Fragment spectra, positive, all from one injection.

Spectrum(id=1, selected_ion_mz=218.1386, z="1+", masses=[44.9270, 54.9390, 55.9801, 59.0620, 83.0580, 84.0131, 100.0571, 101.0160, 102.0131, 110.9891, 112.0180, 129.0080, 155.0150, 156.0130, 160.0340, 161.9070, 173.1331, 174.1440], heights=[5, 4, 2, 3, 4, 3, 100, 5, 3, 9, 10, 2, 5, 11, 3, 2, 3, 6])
Ion formula probably C10H20NO4+. Much of the strong signal is not assigned to this ion. Observed at 58.2 min.

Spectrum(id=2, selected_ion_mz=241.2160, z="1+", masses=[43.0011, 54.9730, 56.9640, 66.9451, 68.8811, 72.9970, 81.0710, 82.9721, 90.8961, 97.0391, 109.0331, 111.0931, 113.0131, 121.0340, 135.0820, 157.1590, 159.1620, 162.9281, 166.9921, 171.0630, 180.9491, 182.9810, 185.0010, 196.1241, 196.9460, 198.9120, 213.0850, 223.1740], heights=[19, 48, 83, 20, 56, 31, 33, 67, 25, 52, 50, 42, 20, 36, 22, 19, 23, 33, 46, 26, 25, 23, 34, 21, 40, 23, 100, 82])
No annotation. Observed at 58.2 min.

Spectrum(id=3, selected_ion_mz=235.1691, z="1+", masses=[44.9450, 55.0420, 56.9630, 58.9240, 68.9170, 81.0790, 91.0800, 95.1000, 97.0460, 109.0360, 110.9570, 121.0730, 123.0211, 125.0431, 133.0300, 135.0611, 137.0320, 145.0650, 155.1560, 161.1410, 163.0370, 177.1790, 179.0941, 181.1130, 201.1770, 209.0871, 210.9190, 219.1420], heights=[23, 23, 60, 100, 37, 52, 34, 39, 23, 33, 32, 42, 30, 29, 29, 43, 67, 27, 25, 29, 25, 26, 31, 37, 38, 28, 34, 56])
Ion formula probably C15H23O2+. Much of the strong signal is not assigned to this ion. Observed at 58.2 min.

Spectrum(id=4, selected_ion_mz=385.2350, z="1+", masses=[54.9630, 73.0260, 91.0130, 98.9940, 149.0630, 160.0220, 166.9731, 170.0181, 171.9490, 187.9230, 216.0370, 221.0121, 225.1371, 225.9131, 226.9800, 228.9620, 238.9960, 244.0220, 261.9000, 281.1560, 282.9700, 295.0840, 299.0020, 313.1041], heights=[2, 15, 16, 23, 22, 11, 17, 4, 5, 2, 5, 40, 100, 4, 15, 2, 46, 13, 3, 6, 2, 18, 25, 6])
Composition C22H34NaO4+; not identified further. Another ion of the same compound would help confirm this. Much of the strong signal is not assigned to this ion. Observed at 58.2 min.

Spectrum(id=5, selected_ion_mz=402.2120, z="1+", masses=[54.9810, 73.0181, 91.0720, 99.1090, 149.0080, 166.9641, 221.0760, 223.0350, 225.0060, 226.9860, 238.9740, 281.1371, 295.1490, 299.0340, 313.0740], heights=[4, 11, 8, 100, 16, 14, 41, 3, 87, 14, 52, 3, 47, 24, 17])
Ion formula probably C19H32NO8+. This scan alone may not settle the call. Much of the strong signal is not assigned to this ion. Observed at 58.3 min.

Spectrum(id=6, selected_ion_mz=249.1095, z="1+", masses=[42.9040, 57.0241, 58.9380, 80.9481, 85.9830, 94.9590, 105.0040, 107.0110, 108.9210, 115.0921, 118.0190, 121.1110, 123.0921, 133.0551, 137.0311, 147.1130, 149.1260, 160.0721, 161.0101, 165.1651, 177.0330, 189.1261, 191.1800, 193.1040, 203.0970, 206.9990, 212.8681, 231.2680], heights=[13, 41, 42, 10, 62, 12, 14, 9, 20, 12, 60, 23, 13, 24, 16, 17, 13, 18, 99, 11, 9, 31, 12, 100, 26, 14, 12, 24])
Composition C12H18NaO4+; not identified further. Another ion of the same compound would help confirm this. Much of the strong signal is not assigned to this ion. Observed at 58.3 min.

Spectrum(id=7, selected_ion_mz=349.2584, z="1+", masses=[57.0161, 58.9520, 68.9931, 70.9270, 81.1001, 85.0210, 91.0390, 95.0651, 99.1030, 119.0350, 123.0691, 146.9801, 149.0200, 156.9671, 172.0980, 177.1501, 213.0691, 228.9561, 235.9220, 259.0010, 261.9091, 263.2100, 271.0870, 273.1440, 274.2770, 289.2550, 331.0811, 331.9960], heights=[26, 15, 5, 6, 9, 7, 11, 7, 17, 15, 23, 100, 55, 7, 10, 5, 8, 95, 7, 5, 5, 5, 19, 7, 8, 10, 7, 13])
Unknown. Observed at 58.3 min.

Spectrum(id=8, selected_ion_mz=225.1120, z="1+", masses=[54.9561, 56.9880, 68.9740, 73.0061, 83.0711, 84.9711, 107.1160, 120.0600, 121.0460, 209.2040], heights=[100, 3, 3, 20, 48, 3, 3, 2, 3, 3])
Composition C12H17O4+; not identified further. This scan alone may not settle the call. Much of the strong signal is not assigned to this ion. Observed at 58.3 min.

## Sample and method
Organism or sample type: Homo sapiens
Mass spectrometer: Orbitrap Eclipse
Study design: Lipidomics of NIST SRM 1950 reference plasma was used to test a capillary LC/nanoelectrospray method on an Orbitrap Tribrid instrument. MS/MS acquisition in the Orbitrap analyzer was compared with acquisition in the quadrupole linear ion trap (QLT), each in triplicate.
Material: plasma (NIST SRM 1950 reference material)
Method: MS/MS in quadrupole linear ion trap
Project: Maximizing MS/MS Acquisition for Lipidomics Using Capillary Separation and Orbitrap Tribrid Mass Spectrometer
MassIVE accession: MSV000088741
